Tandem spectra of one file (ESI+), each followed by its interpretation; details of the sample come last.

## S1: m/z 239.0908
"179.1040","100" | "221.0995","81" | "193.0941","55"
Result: Tentative composition C12H15O5+. This scan alone may not settle the call. Some main peaks are unassigned, so the spectrum may be mixed. Retention 610 s.

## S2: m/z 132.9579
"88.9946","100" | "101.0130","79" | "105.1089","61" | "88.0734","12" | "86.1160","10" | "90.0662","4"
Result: Reads as inorganic or metal-containing ion. This scan alone may not settle the call. Estimated probability 0.59. Retention 610 s.

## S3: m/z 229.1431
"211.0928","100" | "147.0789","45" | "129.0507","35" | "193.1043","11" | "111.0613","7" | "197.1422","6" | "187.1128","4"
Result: Tentative composition C12H21O4+. This scan alone may not settle the call. Some main peaks are unassigned, so the spectrum may be mixed. Retention 608 s.

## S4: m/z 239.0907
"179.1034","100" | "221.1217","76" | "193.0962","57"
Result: Tentative composition C12H15O5+. This scan alone may not settle the call. Some main peaks are unassigned, so the spectrum may be mixed. Retention 608 s.

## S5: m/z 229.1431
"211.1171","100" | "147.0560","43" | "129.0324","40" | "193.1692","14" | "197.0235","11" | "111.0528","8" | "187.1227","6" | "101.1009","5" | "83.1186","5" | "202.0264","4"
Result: Ion formula C12H21O4+; adduct and structure open. This scan alone may not settle the call. Some main peaks are unassigned, so the spectrum may be mixed. Retention 609 s.

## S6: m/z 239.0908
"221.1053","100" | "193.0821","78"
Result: Tentative composition C12H15O5+. This scan alone may not settle the call. Some main peaks are unassigned, so the spectrum may be mixed. Retention 607 s.

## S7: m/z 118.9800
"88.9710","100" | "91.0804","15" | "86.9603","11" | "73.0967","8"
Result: Reads as inorganic or metal-containing ion. This scan alone may not settle the call. Estimated probability 0.78. Retention 607 s.

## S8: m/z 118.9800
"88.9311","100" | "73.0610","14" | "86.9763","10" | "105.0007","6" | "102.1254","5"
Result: Reads as inorganic or metal-containing ion. This scan alone may not settle the call. Estimated probability 0.78. Retention 611 s.

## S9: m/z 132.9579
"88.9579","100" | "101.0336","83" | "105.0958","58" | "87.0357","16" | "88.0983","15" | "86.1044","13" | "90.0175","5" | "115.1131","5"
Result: Reads as inorganic or metal-containing ion. This scan alone may not settle the call. Estimated probability 0.69. Retention 608 s.

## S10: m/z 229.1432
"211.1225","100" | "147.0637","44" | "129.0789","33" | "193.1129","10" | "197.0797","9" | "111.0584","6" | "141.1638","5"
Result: Ion formula C12H21O4+; adduct and structure open. This scan alone may not settle the call. Some main peaks are unassigned, so the spectrum may be mixed. Retention 610 s.

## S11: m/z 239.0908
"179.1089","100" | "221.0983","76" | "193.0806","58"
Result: Tentative composition C12H15O5+. This scan alone may not settle the call. Some main peaks are unassigned, so the spectrum may be mixed. Retention 611 s.

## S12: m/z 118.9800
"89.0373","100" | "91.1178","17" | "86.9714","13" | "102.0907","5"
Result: Reads as inorganic or metal-containing ion. This scan alone may not settle the call. Estimated probability 0.78. Retention 608 s.

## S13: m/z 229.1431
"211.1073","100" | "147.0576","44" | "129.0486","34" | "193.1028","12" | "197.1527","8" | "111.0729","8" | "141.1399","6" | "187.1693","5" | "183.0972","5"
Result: Ion formula C12H21O4+; adduct and structure open. This scan alone may not settle the call. Some main peaks are unassigned, so the spectrum may be mixed. Retention 608 s.

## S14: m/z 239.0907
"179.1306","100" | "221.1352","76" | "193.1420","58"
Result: Tentative composition C12H15O5+. This scan alone may not settle the call. Some main peaks are unassigned, so the spectrum may be mixed. Retention 609 s.

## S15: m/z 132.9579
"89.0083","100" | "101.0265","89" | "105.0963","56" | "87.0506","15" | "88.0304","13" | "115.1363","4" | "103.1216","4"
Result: Reads as inorganic or metal-containing ion. This scan alone may not settle the call. Estimated probability 0.70. Retention 607 s.

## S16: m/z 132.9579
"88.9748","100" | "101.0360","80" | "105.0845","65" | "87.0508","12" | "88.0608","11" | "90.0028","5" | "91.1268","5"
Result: Reads as inorganic or metal-containing ion. This scan alone may not settle the call. Estimated probability 0.72. Retention 609 s.

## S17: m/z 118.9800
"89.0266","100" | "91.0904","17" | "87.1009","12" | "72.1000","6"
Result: Reads as inorganic or metal-containing ion. This scan alone may not settle the call. Estimated probability 0.78. Retention 609 s.

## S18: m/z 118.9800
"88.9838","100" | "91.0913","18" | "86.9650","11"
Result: Reads as inorganic or metal-containing ion. This scan alone may not settle the call. Estimated probability 0.78. Retention 610 s.

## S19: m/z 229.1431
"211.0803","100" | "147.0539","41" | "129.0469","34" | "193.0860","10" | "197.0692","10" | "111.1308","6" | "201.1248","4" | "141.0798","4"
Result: Ion formula C12H21O4+; adduct and structure open. This scan alone may not settle the call. Some main peaks are unassigned, so the spectrum may be mixed. Retention 606 s.

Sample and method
MS platform: LTQ Orbitrap Velos (Thermo Scientific)
Run type: pooled QC
Study: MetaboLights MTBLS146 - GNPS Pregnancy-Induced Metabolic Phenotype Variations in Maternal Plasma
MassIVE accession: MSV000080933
